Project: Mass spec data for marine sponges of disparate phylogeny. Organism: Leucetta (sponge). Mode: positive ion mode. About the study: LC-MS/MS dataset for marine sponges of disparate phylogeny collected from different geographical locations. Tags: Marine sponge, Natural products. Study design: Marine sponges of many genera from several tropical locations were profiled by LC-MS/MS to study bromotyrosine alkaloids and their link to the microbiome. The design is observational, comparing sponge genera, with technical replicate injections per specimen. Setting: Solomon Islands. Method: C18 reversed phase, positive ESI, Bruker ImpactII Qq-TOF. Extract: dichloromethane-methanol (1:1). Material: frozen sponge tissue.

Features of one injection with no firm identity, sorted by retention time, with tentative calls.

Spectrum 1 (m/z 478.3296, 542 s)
86.0965|150 = C5H12N+; 91.0536|52 = C7H7+; 104.1069|999 = C5H14NO+; 105.1100|56; 119.0857|49 = C9H11+; 124.9997|273 = C2H6O4P+; 166.0626|80 = C5H13NO3P+; 184.0733|468 = C5H15NO4P+; 341.9380|47; 460.3790|47; 475.3979|109; 478.3291|699 = precursor
Interpretation: Probably LPC O-16:2, C24H48NO6P, as [M+H]+.

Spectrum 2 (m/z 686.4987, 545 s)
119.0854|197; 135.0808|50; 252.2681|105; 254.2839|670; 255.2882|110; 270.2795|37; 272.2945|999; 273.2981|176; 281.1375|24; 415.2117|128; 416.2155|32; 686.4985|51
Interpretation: By mass alone: 119.0854 C9H11+. Candidate ion formulas, none certain: C41H68NO7+ (74% of fragment height).

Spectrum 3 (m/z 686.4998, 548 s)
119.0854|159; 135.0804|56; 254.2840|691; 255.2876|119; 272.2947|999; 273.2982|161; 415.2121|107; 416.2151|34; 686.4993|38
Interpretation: By mass alone: 119.0854 C9H11+. Candidate ion formulas, none certain: C41H68NO7+ (71% of fragment height).

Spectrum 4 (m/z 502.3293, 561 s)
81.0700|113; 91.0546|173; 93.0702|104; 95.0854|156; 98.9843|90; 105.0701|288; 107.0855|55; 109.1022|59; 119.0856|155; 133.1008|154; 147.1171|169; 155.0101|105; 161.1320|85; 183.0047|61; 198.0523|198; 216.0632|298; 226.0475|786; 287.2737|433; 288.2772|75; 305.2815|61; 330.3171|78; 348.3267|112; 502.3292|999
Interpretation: By mass alone: 161.1320 C12H17+, 147.1171 C11H15+, 119.0856 C9H11+, 109.1022 C8H13+, 107.0855 C8H11+, 105.0701 C8H9+, 95.0854 C7H11+, 93.0702 C7H9+, 91.0546 C7H7+, 81.0700 C6H9+. Candidate ion formulas, none certain: C26H49NO6P+ (97% of fragment height).

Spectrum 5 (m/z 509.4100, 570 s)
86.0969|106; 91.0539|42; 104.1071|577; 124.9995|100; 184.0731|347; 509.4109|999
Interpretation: By mass alone: 104.1071 C5H14NO+, 91.0539 C7H7+, 86.0969 C5H12N+.

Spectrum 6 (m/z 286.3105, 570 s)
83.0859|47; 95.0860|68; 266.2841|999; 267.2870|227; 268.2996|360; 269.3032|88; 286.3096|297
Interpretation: C18H40NO+; most likely C18H39NO as [M+H]+. No structure assigned.

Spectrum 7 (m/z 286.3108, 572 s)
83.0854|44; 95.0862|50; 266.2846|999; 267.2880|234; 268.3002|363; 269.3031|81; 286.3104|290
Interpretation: C18H40NO+; most likely C18H39NO as [M+H]+. No structure assigned.

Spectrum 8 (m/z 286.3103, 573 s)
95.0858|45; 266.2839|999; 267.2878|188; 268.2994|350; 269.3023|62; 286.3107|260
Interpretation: C18H40NO+; most likely C18H39NO as [M+H]+. No structure assigned.

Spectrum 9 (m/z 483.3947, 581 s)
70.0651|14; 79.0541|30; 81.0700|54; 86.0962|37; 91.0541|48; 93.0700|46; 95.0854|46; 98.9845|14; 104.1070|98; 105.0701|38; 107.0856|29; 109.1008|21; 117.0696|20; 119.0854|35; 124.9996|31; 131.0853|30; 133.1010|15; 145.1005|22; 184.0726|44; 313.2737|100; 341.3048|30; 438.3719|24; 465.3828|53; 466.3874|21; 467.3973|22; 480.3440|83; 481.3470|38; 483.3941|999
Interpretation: Neutral losses: H2O to 465.3828, CH3NO to 438.3719. By mass alone: 119.0854 C9H11+, 117.0696 C9H9+, 109.1008 C8H13+, 107.0856 C8H11+, 105.0701 C8H9+, 104.1070 C5H14NO+, 95.0854 C7H11+, 93.0700 C7H9+, 91.0541 C7H7+, 86.0962 C5H12N+, 81.0700 C6H9+, 79.0541 C6H7+, 70.0651 C4H8N+.

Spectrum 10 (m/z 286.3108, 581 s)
266.2837|505; 267.2869|91; 268.2994|999 = C18H38N+ (loss of H2O); 269.3029|200; 274.2263|44; 286.3100|706 = precursor
Interpretation: A weak lead: SPB 18:0;O, C18H39NO, [M+H]+.

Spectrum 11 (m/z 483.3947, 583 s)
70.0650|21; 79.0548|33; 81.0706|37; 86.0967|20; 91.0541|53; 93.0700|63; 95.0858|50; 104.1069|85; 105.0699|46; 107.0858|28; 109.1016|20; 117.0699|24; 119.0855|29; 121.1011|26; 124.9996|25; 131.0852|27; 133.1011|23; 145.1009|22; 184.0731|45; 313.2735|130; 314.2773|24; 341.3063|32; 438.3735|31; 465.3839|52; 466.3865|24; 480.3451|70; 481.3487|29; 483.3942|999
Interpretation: Neutral losses: H2O to 465.3839, CH3NO to 438.3735. By mass alone: 119.0855 C9H11+, 117.0699 C9H9+, 109.1016 C8H13+, 107.0858 C8H11+, 105.0699 C8H9+, 104.1069 C5H14NO+, 95.0858 C7H11+, 93.0700 C7H9+, 91.0541 C7H7+, 86.0967 C5H12N+, 81.0706 C6H9+, 79.0548 C6H7+, 70.0650 C4H8N+.

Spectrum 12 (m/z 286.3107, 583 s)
83.0858|35; 97.1017|34; 266.2850|275; 267.2866|51; 268.3002|999 = C18H38N+ (loss of H2O); 269.3026|245; 286.3106|642 = precursor
Interpretation: Tentatively 1-aminooctadecan-4-ol, CCCCCCCCCCCCCCC(O)CCCN or a related isomer (C18H39NO, [M+H]+).

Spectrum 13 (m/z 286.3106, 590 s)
69.0701|22; 83.0857|34; 97.1015|27; 268.2997|999 = C18H38N+ (loss of H2O); 269.3033|198; 286.3103|601 = precursor
Interpretation: Tentatively 1-aminooctadecan-4-ol, CCCCCCCCCCCCCCC(O)CCCN or a related isomer (C18H39NO, [M+H]+).

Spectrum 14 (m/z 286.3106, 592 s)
69.0701|22; 83.0857|38; 97.1009|28; 268.2994|999 = C18H38N+ (loss of H2O); 269.3032|187; 286.3103|605 = precursor
Interpretation: Tentatively 1-aminooctadecan-4-ol, CCCCCCCCCCCCCCC(O)CCCN or a related isomer (C18H39NO, [M+H]+).

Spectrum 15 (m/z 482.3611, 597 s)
86.0969|102 = C5H12N+; 104.1070|841 = C5H14NO+; 105.1107|39; 124.9996|174 = C2H6O4P+; 166.0622|57 = C5H13NO3P+; 184.0733|400 = C5H15NO4P+; 313.2739|135 = C19H37O3+; 339.2881|39 = C21H39O3+; 341.3049|84 = C21H41O3+; 482.3608|999 = precursor
Interpretation: A weak lead: LPC O-16:0, C24H52NO6P, [M+H]+.

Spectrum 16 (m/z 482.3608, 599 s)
86.0965|131 = C5H12N+; 104.1071|758 = C5H14NO+; 125.0000|160 = C2H6O4P+; 166.0619|57 = C5H13NO3P+; 184.0730|295 = C5H15NO4P+; 313.2739|162 = C19H37O3+; 339.2896|38 = C21H39O3+; 341.3053|93 = C21H41O3+; 482.3603|999 = precursor
Interpretation: A weak lead: LPC O-16:0, C24H52NO6P, [M+H]+.

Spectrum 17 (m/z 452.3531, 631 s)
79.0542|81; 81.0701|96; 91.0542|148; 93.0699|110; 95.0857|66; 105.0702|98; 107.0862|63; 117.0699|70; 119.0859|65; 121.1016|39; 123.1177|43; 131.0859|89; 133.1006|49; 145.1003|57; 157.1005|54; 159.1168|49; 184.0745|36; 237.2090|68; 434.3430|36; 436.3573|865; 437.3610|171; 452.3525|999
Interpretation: Ion formula probably C30H46NO2+.

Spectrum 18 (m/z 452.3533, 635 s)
79.0546|58 = C6H7+; 81.0701|64 = C6H9+; 91.0546|107 = C7H7+; 93.0702|77 = C7H9+; 95.0854|53 = C7H11+; 105.0700|82 = C8H9+; 107.0854|47 = C8H11+; 117.0698|65 = C9H9+; 119.0852|62 = C9H11+; 121.1014|31; 123.1171|25 = C9H15+; 129.0702|35 = C10H9+; 131.0854|63; 133.1012|26; 143.0857|25 = C11H11+; 145.1013|36; 157.1004|29 = C12H13+; 159.1165|29 = C12H15+; 237.2091|47; 434.3420|44 = C30H44NO+ (loss of H2O); 436.3573|374; 437.3611|65; 452.3516|999 = precursor
Interpretation: Ion formula probably C30H46NO2+.
Structure candidates for C30H45NO2 [M+H]+, most likely first: CCC=CCC=CCC=CCC=CCC=CCCCCCCCCC(=O)c1ccc(CO)[nH]1 0.13; C=C1C=C2C3(CCC(CC(CO)CC4=CCN=C4)C3)CC(CCO)C(C)C2(C)C2C1C2(C)C 0.05; not listed 0.82

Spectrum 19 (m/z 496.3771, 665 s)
86.0966|132 = C5H12N+; 104.1069|824 = C5H14NO+; 105.1110|44; 124.9996|213 = C2H6O4P+; 166.0628|71 = C5H13NO3P+; 184.0732|382 = C5H15NO4P+; 496.3761|999 = precursor
Interpretation: Probably LPC O-17:0, C25H54NO6P, as [M+H]+.
